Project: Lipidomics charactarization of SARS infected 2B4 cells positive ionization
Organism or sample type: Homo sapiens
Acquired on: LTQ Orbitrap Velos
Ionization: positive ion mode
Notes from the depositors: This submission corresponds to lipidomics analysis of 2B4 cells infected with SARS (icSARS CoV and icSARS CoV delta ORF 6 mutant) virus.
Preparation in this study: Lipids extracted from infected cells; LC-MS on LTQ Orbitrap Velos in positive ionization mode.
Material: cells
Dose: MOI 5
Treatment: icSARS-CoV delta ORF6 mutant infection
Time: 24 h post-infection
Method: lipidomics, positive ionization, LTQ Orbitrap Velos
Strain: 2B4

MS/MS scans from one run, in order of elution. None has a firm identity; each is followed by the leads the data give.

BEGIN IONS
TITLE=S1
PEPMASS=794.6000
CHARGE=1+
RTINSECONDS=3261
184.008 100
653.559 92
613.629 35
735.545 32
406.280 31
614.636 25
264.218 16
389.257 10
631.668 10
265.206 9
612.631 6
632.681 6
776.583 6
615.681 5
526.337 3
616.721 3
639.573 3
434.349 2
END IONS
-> Ion formula C46H85NO7P+; adduct and structure open. A better scan would help confirm this.

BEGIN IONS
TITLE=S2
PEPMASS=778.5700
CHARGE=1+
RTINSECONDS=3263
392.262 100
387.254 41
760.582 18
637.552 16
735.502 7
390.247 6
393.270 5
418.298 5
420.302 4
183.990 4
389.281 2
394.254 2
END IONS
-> Best ion formula, uncertain: C45H81NO7P+. A better scan would help confirm this.

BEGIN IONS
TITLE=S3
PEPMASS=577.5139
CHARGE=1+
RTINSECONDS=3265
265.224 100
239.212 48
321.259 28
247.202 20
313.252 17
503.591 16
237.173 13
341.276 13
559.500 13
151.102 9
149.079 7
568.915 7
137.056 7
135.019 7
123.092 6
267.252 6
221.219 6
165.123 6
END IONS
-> Best ion formula, uncertain: C37H69O4+. A better scan would help confirm this.
